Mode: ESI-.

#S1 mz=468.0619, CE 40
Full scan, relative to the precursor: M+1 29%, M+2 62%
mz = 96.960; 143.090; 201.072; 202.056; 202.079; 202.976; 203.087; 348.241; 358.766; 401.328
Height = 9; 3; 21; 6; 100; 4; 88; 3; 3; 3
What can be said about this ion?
Probably not a sample metabolite as such: copper adduct ion, CuC18H26O8Cl-. Eluted at 23 s.

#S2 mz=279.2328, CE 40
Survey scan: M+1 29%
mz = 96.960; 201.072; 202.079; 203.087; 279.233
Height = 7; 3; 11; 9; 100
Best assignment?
Ion formula C18H31O2-; adduct and structure open. Possibly formed in the source. Eluted at 23 s.

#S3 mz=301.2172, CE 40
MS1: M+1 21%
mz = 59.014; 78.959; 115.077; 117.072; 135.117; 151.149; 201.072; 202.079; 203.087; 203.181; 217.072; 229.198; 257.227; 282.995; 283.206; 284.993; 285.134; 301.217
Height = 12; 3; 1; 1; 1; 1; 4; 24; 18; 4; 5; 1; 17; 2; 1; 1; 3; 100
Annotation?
Ion formula C20H29O2-; adduct and structure open. Possibly formed in the source. Eluted at 24 s.

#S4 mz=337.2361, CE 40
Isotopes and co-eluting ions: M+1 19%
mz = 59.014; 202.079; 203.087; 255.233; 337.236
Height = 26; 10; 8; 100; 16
assignment = C2H3O2-; -; -; C16H31O2- (loss of C2H3NaO2); C18H34NaO4- (precursor)
Identity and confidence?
Best ion formula, uncertain: C18H34NaO4-. This ion alone may not settle the call. Eluted at 24 s.

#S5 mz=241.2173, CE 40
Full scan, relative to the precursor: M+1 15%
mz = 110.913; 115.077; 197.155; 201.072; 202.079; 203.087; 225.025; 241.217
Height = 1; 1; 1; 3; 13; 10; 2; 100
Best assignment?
Ion formula C15H29O2-; adduct and structure open. Eluted at 24 s.

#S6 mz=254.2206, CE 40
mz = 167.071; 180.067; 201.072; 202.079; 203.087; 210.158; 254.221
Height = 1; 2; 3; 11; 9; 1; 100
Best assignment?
Ion formula C16H29O2-; adduct and structure open. The selected precursor is its M+1 isotope peak. Eluted at 24 s.

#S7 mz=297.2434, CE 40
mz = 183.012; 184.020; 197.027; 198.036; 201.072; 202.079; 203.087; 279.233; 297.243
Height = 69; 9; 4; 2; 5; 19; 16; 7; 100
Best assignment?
Likely formula C18H34O3 ([M-H]-, ion C18H33O3-). The spectrum may be mixed. Eluted at 24 s.

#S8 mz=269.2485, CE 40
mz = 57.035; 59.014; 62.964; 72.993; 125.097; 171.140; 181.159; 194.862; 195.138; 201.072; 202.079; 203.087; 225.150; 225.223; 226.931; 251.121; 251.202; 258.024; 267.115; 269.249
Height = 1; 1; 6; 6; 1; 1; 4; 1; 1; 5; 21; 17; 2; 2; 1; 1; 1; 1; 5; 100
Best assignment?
Best ion formula, uncertain: C17H33O2-. The spectrum may be mixed. Eluted at 25 s.

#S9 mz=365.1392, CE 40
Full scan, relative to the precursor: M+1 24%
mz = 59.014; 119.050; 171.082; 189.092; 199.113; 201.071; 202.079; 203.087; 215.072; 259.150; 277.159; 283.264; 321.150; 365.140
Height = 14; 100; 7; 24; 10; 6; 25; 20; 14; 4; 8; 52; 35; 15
assignment = C2H3O2-; C8H7O-; C12H11O-; C12H13O2-; C14H15O-; -; -; -; C13H11O3-; C20H19-; C20H21O- (loss of C2O4); -; C21H21O3- (loss of CO2); C22H21O5- (precursor)
Identity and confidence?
Best ion formula, uncertain: C22H21O5-. Eluted at 25 s.

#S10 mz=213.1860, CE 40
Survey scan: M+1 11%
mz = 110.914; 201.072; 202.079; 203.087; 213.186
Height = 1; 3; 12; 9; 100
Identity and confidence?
Best ion formula, uncertain: C13H25O2-. Eluted at 25 s.

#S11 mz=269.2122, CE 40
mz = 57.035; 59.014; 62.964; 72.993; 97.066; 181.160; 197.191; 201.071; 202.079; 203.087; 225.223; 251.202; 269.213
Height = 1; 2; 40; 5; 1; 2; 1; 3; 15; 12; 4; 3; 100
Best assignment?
Likely formula C16H30O3 ([M-H]-, ion C16H29O3-). The spectrum may be mixed. Eluted at 26 s.

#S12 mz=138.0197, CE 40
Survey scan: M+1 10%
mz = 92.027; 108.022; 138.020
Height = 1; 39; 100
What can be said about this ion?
Tentatively 4-Nitrophenol, O=[N+]([O-])c1ccc(O)cc1 (C6H5NO3, [M-H]-). Eluted at 27 s.

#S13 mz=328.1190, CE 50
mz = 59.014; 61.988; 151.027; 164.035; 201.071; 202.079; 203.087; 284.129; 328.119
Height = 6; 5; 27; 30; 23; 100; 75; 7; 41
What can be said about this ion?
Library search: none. Formula candidates: C18H18NO5- 0.96. Top candidate: [M-H]- of C18H19NO5. If C18H18NO5-: fragment formulas: 284.129 C17H18NO3-, 164.035 C8H6NO3-, 59.014 C2H3O2-. The spectrum may be mixed. Eluted at 27 s.

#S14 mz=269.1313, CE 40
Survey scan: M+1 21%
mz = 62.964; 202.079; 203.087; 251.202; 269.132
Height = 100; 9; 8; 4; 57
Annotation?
Best ion formula, uncertain: C14H22O3P-. Eluted at 28 s.
Possible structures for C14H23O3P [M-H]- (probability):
(2,4-ditert-butylphenyl) dihydrogen phosphite, CC(C)(C)c1ccc(OP(O)O)c(C(C)(C)C)c1: 0.13
(3,5-ditert-butylphenyl) dihydrogen phosphite, CC(C)(C)c1cc(OP(O)O)cc(C(C)(C)C)c1: 0.03
not listed: 0.84

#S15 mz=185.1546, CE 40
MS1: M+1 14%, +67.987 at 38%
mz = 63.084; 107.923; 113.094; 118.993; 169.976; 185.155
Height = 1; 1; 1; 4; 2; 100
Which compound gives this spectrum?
Best ion formula, uncertain: C11H21O2-. Eluted at 29 s.

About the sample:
Mass spectrometer: Thermo Orbitrap Exploris 120
This injection: run type: pooled QC; chromatography: HILIC; Atlantis Premier BEH Z-HILIC Column (2.1 × 100 mm, 1.7 μm); material: Tumor cells
Dataset: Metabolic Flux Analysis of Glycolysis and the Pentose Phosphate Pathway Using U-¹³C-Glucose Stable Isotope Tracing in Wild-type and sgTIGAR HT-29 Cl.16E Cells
